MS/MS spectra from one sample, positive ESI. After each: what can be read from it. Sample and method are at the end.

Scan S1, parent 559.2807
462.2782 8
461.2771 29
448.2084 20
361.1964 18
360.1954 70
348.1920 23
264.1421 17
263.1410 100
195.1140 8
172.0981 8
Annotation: C28H39N4O8+; most likely C28H38N4O8 as [M+H]+. No structure assigned. A better scan would help confirm this. Confidence 0.92. RT 4.1 min.
Assigned peaks: 461.2771: C24H37N4O5+; 195.1140: C10H15N2O2+; 172.0981: C8H14NO3+
Ranked candidates for C28H38N4O8 [M+H]+: CC(C)C(NC(=O)CCC(=O)O)C(=O)N1CCCC1C(=O)N1CCCC1C(=O)NC(Cc1ccccc1)C(=O)O (in silico) (12%); none of these (88%)

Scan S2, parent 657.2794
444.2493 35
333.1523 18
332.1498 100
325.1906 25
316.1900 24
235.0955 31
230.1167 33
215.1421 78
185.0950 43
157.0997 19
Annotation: C27H41N6O13+; most likely C27H40N6O13 as [M+H]+. No structure assigned. A better scan would help confirm this. Confidence 0.71. RT 2.6 min.
Assigned peaks: 230.1167: C14H16NO2+; 215.1421: C15H19O+; 185.0950: C13H13O+; 157.0997: C12H13+

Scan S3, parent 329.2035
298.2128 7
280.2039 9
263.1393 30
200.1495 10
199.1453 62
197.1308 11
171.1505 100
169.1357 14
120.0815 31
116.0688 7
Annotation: Small ions: 169.1357 C9H17N2O+, 116.0688 C5H10NO2+. RT 3.8 min.

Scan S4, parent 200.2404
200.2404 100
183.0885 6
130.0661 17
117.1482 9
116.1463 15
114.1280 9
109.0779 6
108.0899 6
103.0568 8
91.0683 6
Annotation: No confident match or formula. RT 3.3 min.

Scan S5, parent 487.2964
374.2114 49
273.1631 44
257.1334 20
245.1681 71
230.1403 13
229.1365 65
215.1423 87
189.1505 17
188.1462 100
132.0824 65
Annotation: C26H39N4O5+; most likely C26H38N4O5 as [M+H]+. No structure assigned. RT 4.2 min.

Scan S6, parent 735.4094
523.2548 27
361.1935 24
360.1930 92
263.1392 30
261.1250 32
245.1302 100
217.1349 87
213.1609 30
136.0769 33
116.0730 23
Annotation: [M+H]+ of C39H54N6O8; a weak lead is CC(C)CC(N)C(=O)NC(C(=O)NC(Cc1ccc(O)cc1)C(=O)N1CCCC1C(=O)NC(Cc1ccccc1)C(=O)N1CCCC1C(=O)O)C(C)C or something close to it. Confidence 0.52. RT 4.0 min.
Assigned peaks: 263.1392: C14H19N2O3+; 217.1349: C13H17N2O+; 213.1609: C11H21N2O2+; 136.0769: C8H10NO+
Ranked candidates for C39H54N6O8 [M+H]+: CC(C)CC(N)C(=O)NC(C(=O)NC(Cc1ccc(O)cc1)C(=O)N1CCCC1C(=O)NC(Cc1ccccc1)C(=O)N1CCCC1C(=O)O)C(C)C (38%); CCC(C)C(NC(=O)C(N)C(C)C)C(=O)NC(Cc1ccc(O)cc1)C(=O)N1CCCC1C(=O)NC(Cc1ccccc1)C(=O)N1CCCC1C(=O)O (in silico) (3%); none of these (59%)

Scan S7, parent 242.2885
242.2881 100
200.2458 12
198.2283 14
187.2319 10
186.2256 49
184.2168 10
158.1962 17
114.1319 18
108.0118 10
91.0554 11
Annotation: Mass differences fit C4H8 to 186.2256. RT 5.3 min.

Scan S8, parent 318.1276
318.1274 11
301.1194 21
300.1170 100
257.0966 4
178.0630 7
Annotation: Mass differences fit H2O to 300.1170. Ranked ion formulas (unconfirmed): C16H20N3O2S+ (score 0.52, explains 73%). Top candidate: [M+H]+ of C16H19N3O2S. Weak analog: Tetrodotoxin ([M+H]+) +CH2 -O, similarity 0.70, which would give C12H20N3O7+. RT 4.2 min.

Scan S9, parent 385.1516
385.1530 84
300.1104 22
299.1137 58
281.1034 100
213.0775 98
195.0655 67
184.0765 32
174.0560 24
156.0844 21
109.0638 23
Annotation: Ranked ion formulas (unconfirmed): C19H21N4O5+ (score 0.15, explains 92%). RT 4.2 min.

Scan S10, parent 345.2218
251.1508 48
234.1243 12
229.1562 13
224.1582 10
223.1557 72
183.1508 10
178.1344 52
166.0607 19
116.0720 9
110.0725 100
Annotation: Likely magnesium adduct ion: MgC13H34N2O5Na+. Confidence 0.51. RT 3.7 min.

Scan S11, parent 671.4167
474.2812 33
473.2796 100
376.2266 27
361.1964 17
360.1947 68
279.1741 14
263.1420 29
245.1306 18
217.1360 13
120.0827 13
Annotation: [M+H]+ of C35H54N6O7; a weak lead is CC(C)CC(NC(=O)C(Cc1ccccc1)NC(=O)C1CCCN1C(=O)C1CCCN1C(=O)C(NC(=O)C(N)C(C)C)C(C)C)C(=O)O or something close to it. Confidence 0.56. RT 4.1 min.
Assigned peaks: 473.2796: C25H37N4O5+; 279.1741: C20H23O+; 217.1360: C13H17N2O+; 120.0827: C8H10N+
Ranked candidates for C35H54N6O7 [M+H]+: CC(C)CC(NC(=O)C(Cc1ccccc1)NC(=O)C1CCCN1C(=O)C1CCCN1C(=O)C(NC(=O)C(N)C(C)C)C(C)C)C(=O)O (56%); CCC(C)C(NC(=O)C(Cc1ccccc1)NC(=O)C1CCCN1C(=O)C1CCCN1C(=O)C(NC(=O)C(N)C(C)C)C(C)C)C(=O)O (in silico) (5%); none of these (39%)

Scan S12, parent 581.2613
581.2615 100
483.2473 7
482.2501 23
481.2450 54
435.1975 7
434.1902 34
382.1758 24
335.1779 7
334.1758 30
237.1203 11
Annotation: C28H38N4NaO8+; most likely C28H38N4O8 as [M+Na]+. No structure assigned. This ion alone may not settle the call. Confidence 0.80. RT 4.0 min.

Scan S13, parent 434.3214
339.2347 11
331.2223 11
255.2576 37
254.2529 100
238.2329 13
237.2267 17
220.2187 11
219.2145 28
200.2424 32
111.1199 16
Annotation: Not annotated. RT 5.0 min.

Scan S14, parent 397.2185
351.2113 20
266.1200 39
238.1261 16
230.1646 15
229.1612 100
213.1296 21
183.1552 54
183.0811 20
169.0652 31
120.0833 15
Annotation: Mass differences fit CH2O2 to 351.2113. RT 2.9 min.

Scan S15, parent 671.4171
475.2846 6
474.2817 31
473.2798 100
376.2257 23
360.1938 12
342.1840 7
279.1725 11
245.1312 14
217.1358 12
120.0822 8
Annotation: [M+H]+ of C35H54N6O7; a weak lead is CC(C)CC(NC(=O)C(Cc1ccccc1)NC(=O)C1CCCN1C(=O)C1CCCN1C(=O)C(NC(=O)C(N)C(C)C)C(C)C)C(=O)O or something close to it. Confidence 0.58. RT 4.1 min.
Assigned peaks: 473.2798: C25H37N4O5+; 217.1358: C13H17N2O+; 120.0822: C8H10N+
Ranked candidates for C35H54N6O7 [M+H]+: CC(C)CC(NC(=O)C(Cc1ccccc1)NC(=O)C1CCCN1C(=O)C1CCCN1C(=O)C(NC(=O)C(N)C(C)C)C(C)C)C(=O)O (58%); CCC(C)C(NC(=O)C(Cc1ccccc1)NC(=O)C1CCCN1C(=O)C1CCCN1C(=O)C(NC(=O)C(N)C(C)C)C(C)C)C(=O)O (in silico) (5%); none of these (37%)

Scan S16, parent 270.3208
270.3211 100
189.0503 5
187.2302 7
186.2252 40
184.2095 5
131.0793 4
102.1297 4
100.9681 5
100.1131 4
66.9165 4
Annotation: No annotation. RT 5.0 min.

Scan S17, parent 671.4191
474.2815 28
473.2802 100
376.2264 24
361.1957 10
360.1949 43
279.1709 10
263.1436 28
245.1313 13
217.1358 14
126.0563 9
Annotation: [M+H]+ of C35H54N6O7; a weak lead is CC(C)CC(NC(=O)C(Cc1ccccc1)NC(=O)C1CCCN1C(=O)C1CCCN1C(=O)C(NC(=O)C(N)C(C)C)C(C)C)C(=O)O or something close to it. Confidence 0.56. RT 4.1 min.
Assigned peaks: 473.2802: C25H37N4O5+; 279.1709: C15H23N2O3+; 217.1358: C13H17N2O+; 126.0563: C6H8NO2+
Ranked candidates for C35H54N6O7 [M+H]+: CC(C)CC(NC(=O)C(Cc1ccccc1)NC(=O)C1CCCN1C(=O)C1CCCN1C(=O)C(NC(=O)C(N)C(C)C)C(C)C)C(=O)O (56%); CCC(C)C(NC(=O)C(Cc1ccccc1)NC(=O)C1CCCN1C(=O)C1CCCN1C(=O)C(NC(=O)C(N)C(C)C)C(C)C)C(=O)O (in silico) (5%); none of these (39%)

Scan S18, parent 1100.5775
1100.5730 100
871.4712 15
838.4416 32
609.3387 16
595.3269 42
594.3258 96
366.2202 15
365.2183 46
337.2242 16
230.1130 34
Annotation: Ion formula C55H78N11O13+; adduct and structure open. Likely class: Carboxylic acids and derivatives. Confidence 0.98. RT 3.9 min.

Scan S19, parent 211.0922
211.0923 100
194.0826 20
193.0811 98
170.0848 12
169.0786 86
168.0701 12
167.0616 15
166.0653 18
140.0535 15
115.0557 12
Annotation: Mass differences fit H2O to 193.0811. Ranked ion formulas (unconfirmed): C10H15N2OS+ (score 0.33, explains 50%). RT 4.9 min.

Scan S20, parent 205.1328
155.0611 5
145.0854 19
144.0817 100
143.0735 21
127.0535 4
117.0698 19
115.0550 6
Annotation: C12H17N2O+; most likely C12H16N2O as [M+H]+. No structure assigned. Likely class: Indoles and derivatives. Confidence 0.77. RT 3.8 min.
Assigned peaks: 144.0817: C10H10N+; 127.0535: C10H7+; 117.0698: C9H9+; 115.0550: C9H7+
Ranked candidates for C12H16N2O [M+H]+: Dimethyltryptamine-N-oxide, C[N+](C)([O-])CCc1c[nH]c2ccccc12 (29%); none of these (71%)

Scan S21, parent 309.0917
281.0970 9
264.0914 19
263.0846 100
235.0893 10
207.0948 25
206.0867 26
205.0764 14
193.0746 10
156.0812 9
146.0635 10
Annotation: Mass differences fit CH2O2 to 263.0846, C2H2O3 to 235.0893. Ranked ion formulas (unconfirmed): C14H17N2O4S+ (score 0.62, explains 93%). Top candidate: [M+H]+ of C14H16N2O4S. If C14H17N2O4S+: main product ions: 281.0970 C13H17N2O3S+, 263.0846 C13H15N2O2S+, 235.0893 C12H15N2OS+, 207.0948 C11H15N2S+, 205.0764 C14H9N2+, 193.0746 C13H9N2+, 156.0812 C11H10N+, 146.0635 C6H12NOS+. RT 4.3 min.

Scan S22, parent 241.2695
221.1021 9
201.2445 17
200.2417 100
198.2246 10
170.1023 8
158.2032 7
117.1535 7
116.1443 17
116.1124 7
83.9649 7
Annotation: Unassigned. RT 4.7 min.

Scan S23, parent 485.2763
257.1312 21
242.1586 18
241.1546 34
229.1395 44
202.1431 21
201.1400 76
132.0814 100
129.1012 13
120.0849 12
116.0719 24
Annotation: Ion formula probably C26H37N4O5+. Confidence 0.59. RT 3.9 min.
Assigned peaks: 241.1546: C12H21N2O3+; 201.1400: C13H17N2+; 132.0814: C9H10N+; 129.1012: C6H13N2O+; 116.0719: C5H10NO2+

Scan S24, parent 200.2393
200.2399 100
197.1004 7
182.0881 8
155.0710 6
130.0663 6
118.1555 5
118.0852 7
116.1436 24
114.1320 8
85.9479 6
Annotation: Ion formula probably C13H30N+. A better scan would help confirm this. RT 3.4 min.

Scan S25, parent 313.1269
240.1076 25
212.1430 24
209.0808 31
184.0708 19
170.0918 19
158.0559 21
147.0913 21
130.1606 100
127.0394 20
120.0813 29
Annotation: Small ions: 120.0813 C8H10N+. RT 3.8 min.

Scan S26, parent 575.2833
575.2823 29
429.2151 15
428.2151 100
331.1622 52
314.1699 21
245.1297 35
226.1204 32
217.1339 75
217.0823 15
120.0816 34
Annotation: Likely NC(=O)CCC(NC(=O)C1CCCN1C(=O)C1CCCN1C(=O)C(N)Cc1ccccc1)C(=O)NC(CO)C(=O)O or a close isomer (C27H38N6O8, [M+H]+). Confidence 0.75. RT 2.4 min.
Assigned peaks: 575.2823: C27H39N6O8+ (precursor); 429.2151: C22H29N4O5+; 245.1297: C14H17N2O2+; 217.1339: C13H17N2O+; 120.0816: C8H10N+
Ranked candidates for C27H38N6O8 [M+H]+: NC(=O)CCC(NC(=O)C1CCCN1C(=O)C1CCCN1C(=O)C(N)Cc1ccccc1)C(=O)NC(CO)C(=O)O (75%); none of these (25%)

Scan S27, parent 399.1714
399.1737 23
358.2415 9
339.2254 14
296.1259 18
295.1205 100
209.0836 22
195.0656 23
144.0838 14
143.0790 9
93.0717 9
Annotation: Small ions: 93.0717 C7H9+. RT 4.4 min.

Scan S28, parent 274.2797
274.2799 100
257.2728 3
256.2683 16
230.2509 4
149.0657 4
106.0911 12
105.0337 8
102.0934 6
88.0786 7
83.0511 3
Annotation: Mass differences fit H2O to 256.2683. RT 5.2 min.

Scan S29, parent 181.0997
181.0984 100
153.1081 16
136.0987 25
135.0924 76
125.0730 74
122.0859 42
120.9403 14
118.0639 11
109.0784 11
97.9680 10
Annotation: Ion formula probably C6H17N2O2S+. May be an in-source fragment. RT 2.6 min.

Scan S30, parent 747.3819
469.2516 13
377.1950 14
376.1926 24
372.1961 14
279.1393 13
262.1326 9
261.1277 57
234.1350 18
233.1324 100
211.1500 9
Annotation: Unassigned. RT 4.3 min.

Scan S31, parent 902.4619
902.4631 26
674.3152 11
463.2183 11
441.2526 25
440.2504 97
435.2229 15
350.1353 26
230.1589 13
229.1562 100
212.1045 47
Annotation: [M+H]+ of C42H63N9O13; a weak lead is CCC(C)C(NC(=O)C1CCCN1C(=O)C(CC(N)=O)NC(=O)C1CCCN1C(=O)C(NC(=O)C(CC(=O)O)NC(=O)C(CO)NC(=O)C(N)Cc1ccccc1)C(C)CC)C(=O)O or something close to it. Likely class: Peptidomimetics. Confidence 0.51. RT 3.7 min.
Ranked candidates for C42H63N9O13 [M+H]+: CCC(C)C(NC(=O)C1CCCN1C(=O)C(CC(N)=O)NC(=O)C1CCCN1C(=O)C(NC(=O)C(CC(=O)O)NC(=O)C(CO)NC(=O)C(N)Cc1ccccc1)C(C)CC)C(=O)O (28%); none of these (72%)

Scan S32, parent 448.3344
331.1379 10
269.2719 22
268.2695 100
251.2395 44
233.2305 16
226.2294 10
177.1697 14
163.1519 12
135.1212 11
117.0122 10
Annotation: Mass differences fit C6H12O6 to 268.2695. RT 5.2 min.

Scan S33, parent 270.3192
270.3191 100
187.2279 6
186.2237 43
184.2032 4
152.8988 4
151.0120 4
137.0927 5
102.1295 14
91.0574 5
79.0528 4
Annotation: Small ions: 102.1295 C6H16N+. RT 4.2 min.

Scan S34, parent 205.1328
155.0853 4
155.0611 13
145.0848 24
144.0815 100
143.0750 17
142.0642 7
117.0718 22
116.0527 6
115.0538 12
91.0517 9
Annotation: C12H17N2O+; most likely C12H16N2O as [M+H]+. No structure assigned. Confidence 0.74. RT 3.8 min.
Assigned peaks: 144.0815: C10H10N+; 142.0642: C10H8N+; 117.0718: C9H9+; 115.0538: C9H7+
Ranked candidates for C12H16N2O [M+H]+: Dimethyltryptamine-N-oxide, C[N+](C)([O-])CCc1c[nH]c2ccccc12 (29%); none of these (71%)

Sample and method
Source given for the study: environmental samples
Instrument: maXis
Study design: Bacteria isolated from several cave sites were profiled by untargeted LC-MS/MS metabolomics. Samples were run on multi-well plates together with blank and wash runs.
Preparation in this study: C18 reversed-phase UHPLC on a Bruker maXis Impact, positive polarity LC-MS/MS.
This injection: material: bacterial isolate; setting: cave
Data set: Cave Bacteria Metabolic Profiling
MassIVE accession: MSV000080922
